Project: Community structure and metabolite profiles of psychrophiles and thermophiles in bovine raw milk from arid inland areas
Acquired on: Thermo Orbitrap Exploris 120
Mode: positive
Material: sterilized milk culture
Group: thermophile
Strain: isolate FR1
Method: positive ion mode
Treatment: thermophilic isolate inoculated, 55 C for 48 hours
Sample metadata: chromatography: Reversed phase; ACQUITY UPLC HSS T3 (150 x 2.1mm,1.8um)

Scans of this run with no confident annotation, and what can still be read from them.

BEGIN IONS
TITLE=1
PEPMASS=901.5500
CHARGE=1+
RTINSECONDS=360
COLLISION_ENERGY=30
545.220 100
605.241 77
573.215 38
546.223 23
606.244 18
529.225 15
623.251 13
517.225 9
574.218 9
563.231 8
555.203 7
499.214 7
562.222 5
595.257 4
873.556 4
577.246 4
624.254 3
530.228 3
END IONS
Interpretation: Ion C55H73N4O7+, likely [M+H]+ of C55H72N4O7; structure open. Class: Tetrapyrroles and derivatives. Estimated probability 0.82.
Peak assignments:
  873.556 C54H73N4O6+ (loss of CO)
  623.251 C35H35N4O7+
  605.241 C35H33N4O6+
  595.257 C34H35N4O6+
  573.215 C34H29N4O5+
  563.231 C33H31N4O5+
  545.220 C33H29N4O4+
Structure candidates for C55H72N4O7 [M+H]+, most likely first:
  C=Cc1c(C)c2cc3nc(c4c5[nH]c(cc6nc(cc1[nH]2)C(C=O)=C6CC)c(C)c5C(=O)C4(O)C(=O)OC)C(CCC(=O)OCC=C(C)CCCC(C)CCCC(C)CCCC(C)C)C3C: 0.30
  something else: 0.70

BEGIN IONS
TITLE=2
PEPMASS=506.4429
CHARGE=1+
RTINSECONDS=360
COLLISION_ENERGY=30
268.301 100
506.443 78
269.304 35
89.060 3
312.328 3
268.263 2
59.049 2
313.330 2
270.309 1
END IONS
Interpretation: Best ion formula, uncertain: C28H60NO6+. This ion alone may not settle the call. Estimated probability 0.59.
Peak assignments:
  506.443 precursor
  268.301 C18H38N+

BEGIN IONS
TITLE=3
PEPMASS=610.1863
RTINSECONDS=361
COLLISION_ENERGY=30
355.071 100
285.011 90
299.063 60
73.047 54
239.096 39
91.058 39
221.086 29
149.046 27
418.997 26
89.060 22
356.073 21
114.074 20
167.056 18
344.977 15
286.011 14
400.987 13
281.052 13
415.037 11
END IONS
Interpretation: By mass alone: 89.060 C4H9O2+. Often a marker: 89.060 (polyethylene glycol unit); isomers are possible. No formula scored well. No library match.

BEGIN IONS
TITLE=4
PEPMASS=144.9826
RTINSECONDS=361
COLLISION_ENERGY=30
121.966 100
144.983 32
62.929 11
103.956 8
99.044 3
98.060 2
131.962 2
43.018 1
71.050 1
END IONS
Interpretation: Reads as inorganic or metal-containing ion. Estimated probability 0.80.

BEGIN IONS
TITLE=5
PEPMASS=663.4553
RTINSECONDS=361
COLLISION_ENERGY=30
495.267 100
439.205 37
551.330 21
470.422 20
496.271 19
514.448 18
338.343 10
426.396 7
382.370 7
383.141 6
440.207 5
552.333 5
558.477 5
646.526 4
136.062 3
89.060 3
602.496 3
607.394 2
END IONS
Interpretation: Likely Tris(2,4-di-tert-butylphenyl)phosphate, CC(C)(C)c1ccc(OP(=O)(Oc2ccc(C(C)(C)C)cc2C(C)(C)C)Oc2ccc(C(C)(C)C)cc2C(C)(C)C)c(C(C)(C)C)c1 (C42H63O4P, [M+H]+). Class: Organic phosphoric acids and derivatives. Estimated probability 0.79.
Peak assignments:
  551.330 C34H48O4P+
  495.267 C30H40O4P+
  439.205 C26H32O4P+
  383.141 C22H24O4P+
Structure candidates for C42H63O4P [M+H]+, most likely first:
  Tris(2,4-di-tert-butylphenyl)phosphate, CC(C)(C)c1ccc(OP(=O)(Oc2ccc(C(C)(C)C)cc2C(C)(C)C)Oc2ccc(C(C)(C)C)cc2C(C)(C)C)c(C(C)(C)C)c1: 0.79
  something else: 0.21

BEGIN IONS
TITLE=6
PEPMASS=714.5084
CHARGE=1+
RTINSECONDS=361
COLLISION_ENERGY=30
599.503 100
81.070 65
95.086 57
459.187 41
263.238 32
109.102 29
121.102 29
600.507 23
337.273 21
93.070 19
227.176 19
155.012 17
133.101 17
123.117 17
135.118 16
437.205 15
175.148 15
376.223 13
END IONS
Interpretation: Best ion formula, uncertain: C39H73NO8P+. Class: Glycerophospholipids. Estimated probability 0.86.
Peak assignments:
  263.238 C18H31O+
  175.148 C13H19+
  155.012 C3H8O5P+
  135.118 C10H15+
  133.101 C10H13+
  123.117 C9H15+
  121.102 C9H13+
  109.102 C8H13+
  95.086 C7H11+
  93.070 C7H9+
  81.070 C6H9+

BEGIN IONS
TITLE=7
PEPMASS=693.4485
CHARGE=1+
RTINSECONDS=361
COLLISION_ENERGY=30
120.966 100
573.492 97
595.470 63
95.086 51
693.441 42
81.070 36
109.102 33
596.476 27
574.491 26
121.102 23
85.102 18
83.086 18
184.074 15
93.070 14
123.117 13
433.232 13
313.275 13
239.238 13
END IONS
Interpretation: Composition C37H67NaO8P+; not identified further. Class: Glycerophospholipids. Estimated probability 0.98.
Peak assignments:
  693.441 precursor
  595.470 C37H64NaO4+ (loss of H3PO4)
  313.275 C19H37O3+
  239.238 C16H31O+
  184.074 C9H12O4+•
  123.117 C9H15+
  121.102 C9H13+
  109.102 C8H13+
  95.086 C7H11+
  93.070 C7H9+
  85.102 C6H13+
  83.086 C6H11+
  81.070 C6H9+

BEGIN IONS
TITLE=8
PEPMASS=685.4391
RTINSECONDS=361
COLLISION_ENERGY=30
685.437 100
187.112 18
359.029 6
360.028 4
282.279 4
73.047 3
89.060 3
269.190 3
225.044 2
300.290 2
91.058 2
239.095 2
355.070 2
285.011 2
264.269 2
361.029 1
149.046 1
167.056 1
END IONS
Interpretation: Reads as siloxane background ion. Estimated probability 0.95. The spectrum may be mixed.

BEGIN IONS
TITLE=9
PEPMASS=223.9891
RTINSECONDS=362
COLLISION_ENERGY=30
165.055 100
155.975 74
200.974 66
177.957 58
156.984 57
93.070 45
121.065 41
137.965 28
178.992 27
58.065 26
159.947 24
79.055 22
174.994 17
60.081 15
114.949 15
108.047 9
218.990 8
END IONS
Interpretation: Reads as inorganic or metal-containing ion. This scan alone may not settle the call. Estimated probability 0.78.

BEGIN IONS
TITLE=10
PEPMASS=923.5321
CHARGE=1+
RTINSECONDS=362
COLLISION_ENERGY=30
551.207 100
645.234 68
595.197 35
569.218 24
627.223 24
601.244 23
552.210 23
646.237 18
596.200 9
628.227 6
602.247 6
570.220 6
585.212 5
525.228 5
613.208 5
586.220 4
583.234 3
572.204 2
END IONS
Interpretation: Best ion formula, uncertain: C55H72N4NaO7+. Estimated probability 0.62.
Peak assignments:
  645.234 C35H34N4NaO7+
  627.223 C35H32N4NaO6+
  613.208 C34H30N4NaO6+
  601.244 C34H34N4NaO5+
  595.197 C34H28N4NaO5+
  585.212 C33H30N4NaO5+
  569.218 C33H30N4NaO4+

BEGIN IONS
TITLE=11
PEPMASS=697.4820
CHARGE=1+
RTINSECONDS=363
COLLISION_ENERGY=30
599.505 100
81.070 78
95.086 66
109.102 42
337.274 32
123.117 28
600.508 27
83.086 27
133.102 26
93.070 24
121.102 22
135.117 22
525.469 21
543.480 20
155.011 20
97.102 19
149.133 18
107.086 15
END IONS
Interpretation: A weak lead: PA 36:4, C39H69O8P, [M+H]+. Estimated probability 0.52.
Peak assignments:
  599.505 C39H67O4+ (loss of H3PO4)
  543.480 C36H63O3+
  525.469 C36H61O2+
  337.274 C21H37O3+
  155.011 C3H8O5P+
  149.133 C11H17+
  135.117 C10H15+
  133.102 C10H13+
  123.117 C9H15+
  121.102 C9H13+
  109.102 C8H13+
  107.086 C8H11+
  97.102 C7H13+
  95.086 C7H11+
  93.070 C7H9+
  83.086 C6H11+
  81.070 C6H9+

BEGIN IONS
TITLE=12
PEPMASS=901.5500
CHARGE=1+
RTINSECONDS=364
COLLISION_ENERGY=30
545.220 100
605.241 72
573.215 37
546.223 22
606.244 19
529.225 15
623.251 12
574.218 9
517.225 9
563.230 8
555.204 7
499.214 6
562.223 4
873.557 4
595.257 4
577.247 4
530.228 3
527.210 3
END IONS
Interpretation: Ion C55H73N4O7+, likely [M+H]+ of C55H72N4O7; structure open. Class: Tetrapyrroles and derivatives. Estimated probability 0.82.
Peak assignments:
  873.557 C54H73N4O6+ (loss of CO)
  623.251 C35H35N4O7+
  605.241 C35H33N4O6+
  595.257 C34H35N4O6+
  573.215 C34H29N4O5+
  563.230 C33H31N4O5+
  545.220 C33H29N4O4+
  517.225 C32H29N4O3+
Structure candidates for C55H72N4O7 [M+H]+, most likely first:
  C=Cc1c(C)c2cc3nc(c4c5[nH]c(cc6nc(cc1[nH]2)C(C=O)=C6CC)c(C)c5C(=O)C4(O)C(=O)OC)C(CCC(=O)OCC=C(C)CCCC(C)CCCC(C)CCCC(C)C)C3C: 0.30
  something else: 0.70

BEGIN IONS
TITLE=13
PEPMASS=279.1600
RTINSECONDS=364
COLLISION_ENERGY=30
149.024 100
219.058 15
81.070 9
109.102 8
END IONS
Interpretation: Ion C16H23O4+, likely [M+H]+ of C16H22O4; structure open. Class: Benzene and substituted derivatives. Estimated probability 0.84.
Peak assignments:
  149.024 C8H5O3+
  109.102 C8H13+
  81.070 C6H9+
Structure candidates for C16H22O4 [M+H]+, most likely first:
  Dibutyl phthalate, CCCCOC(=O)c1ccccc1C(=O)OCCCC: 0.30
  something else: 0.70

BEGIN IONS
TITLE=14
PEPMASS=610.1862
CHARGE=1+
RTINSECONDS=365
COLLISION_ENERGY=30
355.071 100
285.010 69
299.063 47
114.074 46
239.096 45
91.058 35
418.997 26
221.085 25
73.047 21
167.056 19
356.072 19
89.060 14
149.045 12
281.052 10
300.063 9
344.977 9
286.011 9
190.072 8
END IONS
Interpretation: By mass alone: 149.045 C5H9O5+, 89.060 C4H9O2+. No formula scored well. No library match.

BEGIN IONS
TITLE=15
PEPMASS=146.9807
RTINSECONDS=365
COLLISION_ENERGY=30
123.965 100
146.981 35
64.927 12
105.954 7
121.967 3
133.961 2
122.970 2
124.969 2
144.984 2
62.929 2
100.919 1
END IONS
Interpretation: Reads as magnesium adduct ion (MgC2H4N2O2Cl+). Estimated probability 0.69.

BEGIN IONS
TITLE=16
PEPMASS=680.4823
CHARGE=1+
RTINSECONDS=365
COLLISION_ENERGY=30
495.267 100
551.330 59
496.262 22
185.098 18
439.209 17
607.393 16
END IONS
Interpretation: Best ion formula, uncertain: C42H67NO4P+. Estimated probability 0.67.
Peak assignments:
  607.393 C38H56O4P+ (loss of C4H11N)
  551.330 C34H48O4P+
  496.262 C29H39NO4P+
  495.267 C30H40O4P+
  185.098 C13H13O+

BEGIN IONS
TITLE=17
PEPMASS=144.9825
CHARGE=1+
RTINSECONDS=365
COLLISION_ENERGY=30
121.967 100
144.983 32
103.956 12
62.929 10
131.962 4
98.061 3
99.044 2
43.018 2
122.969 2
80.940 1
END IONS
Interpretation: Reads as inorganic or metal-containing ion. Estimated probability 0.80.

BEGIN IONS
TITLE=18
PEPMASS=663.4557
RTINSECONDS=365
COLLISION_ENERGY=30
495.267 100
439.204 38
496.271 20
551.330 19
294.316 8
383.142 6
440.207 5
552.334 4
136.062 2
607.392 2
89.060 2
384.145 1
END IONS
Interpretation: Likely Tris(2,4-di-tert-butylphenyl)phosphate, CC(C)(C)c1ccc(OP(=O)(Oc2ccc(C(C)(C)C)cc2C(C)(C)C)Oc2ccc(C(C)(C)C)cc2C(C)(C)C)c(C(C)(C)C)c1 (C42H63O4P, [M+H]+). Class: Organic phosphoric acids and derivatives. Estimated probability 0.82.
Peak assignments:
  551.330 C34H48O4P+
  495.267 C30H40O4P+
  439.204 C26H32O4P+
  383.142 C22H24O4P+
Structure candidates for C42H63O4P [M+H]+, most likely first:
  Tris(2,4-di-tert-butylphenyl)phosphate, CC(C)(C)c1ccc(OP(=O)(Oc2ccc(C(C)(C)C)cc2C(C)(C)C)Oc2ccc(C(C)(C)C)cc2C(C)(C)C)c(C(C)(C)C)c1: 0.82
  something else: 0.18

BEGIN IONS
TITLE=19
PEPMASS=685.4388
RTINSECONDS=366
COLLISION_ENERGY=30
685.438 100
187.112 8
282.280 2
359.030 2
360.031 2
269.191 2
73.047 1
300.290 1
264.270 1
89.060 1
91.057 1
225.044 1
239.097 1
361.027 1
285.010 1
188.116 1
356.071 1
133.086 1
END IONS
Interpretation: Reads as siloxane background ion. Estimated probability 0.95.

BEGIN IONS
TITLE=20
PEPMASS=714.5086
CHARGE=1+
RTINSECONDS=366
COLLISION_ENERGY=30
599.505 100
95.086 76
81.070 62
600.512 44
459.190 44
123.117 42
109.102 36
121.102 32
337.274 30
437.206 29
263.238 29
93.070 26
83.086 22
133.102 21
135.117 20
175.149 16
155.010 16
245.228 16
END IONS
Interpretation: Best ion formula, uncertain: C39H73NO8P+. Class: Glycerophospholipids. Estimated probability 0.86.
Peak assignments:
  337.274 C21H37O3+
  263.238 C18H31O+
  245.228 C18H29+
  175.149 C13H19+
  155.010 C3H8O5P+
  135.117 C10H15+
  133.102 C10H13+
  123.117 C9H15+
  121.102 C9H13+
  109.102 C8H13+
  95.086 C7H11+
  93.070 C7H9+
  83.086 C6H11+
  81.070 C6H9+

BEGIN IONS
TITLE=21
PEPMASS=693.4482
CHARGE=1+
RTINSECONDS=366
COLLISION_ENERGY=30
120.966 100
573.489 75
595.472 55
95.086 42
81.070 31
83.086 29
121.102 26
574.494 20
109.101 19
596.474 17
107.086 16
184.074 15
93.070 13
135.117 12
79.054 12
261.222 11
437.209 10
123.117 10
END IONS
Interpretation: Composition C37H67NaO8P+; not identified further. Class: Glycerophospholipids. Estimated probability 0.98.
Peak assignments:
  595.472 C37H64NaO4+ (loss of H3PO4)
  261.222 C18H29O+
  184.074 C9H12O4+•
  135.117 C10H15+
  123.117 C9H15+
  121.102 C9H13+
  109.101 C8H13+
  107.086 C8H11+
  95.086 C7H11+
  93.070 C7H9+
  83.086 C6H11+
  81.070 C6H9+
  79.054 C6H7+

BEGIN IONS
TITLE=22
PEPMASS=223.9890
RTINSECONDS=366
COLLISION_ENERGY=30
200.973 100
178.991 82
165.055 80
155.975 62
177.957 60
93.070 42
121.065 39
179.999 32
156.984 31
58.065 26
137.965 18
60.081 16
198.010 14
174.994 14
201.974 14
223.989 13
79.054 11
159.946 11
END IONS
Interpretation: Reads as inorganic or metal-containing ion. This scan alone may not settle the call. Estimated probability 0.78.

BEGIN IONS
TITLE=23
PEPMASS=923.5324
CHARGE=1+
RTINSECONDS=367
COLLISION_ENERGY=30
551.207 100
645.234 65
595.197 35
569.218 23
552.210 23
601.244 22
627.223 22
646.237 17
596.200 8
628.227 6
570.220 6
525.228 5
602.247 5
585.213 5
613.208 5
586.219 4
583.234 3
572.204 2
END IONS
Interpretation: Best ion formula, uncertain: C55H72N4NaO7+. Estimated probability 0.62.
Peak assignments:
  645.234 C35H34N4NaO7+
  627.223 C35H32N4NaO6+
  613.208 C34H30N4NaO6+
  601.244 C34H34N4NaO5+
  595.197 C34H28N4NaO5+
  585.213 C33H30N4NaO5+
  569.218 C33H30N4NaO4+

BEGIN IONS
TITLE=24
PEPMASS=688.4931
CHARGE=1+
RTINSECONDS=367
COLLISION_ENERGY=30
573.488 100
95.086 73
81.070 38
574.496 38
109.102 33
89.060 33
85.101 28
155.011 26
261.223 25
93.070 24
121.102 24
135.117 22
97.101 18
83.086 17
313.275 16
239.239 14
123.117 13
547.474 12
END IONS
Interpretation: Composition C37H71NO8P+; not identified further. Class: Glycerophospholipids. Estimated probability 0.97.
Peak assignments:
  547.474 C35H63O4+
  313.275 C19H37O3+
  155.011 C3H8O5P+
  135.117 C10H15+
  123.117 C9H15+
  121.102 C9H13+
  109.102 C8H13+
  97.101 C7H13+
  95.086 C7H11+
  93.070 C7H9+
  85.101 C6H13+
  83.086 C6H11+
  81.070 C6H9+

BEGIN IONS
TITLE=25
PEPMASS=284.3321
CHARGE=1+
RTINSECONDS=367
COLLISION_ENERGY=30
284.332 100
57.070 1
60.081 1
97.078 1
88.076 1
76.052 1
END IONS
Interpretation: Composition C19H42N+; not identified further.
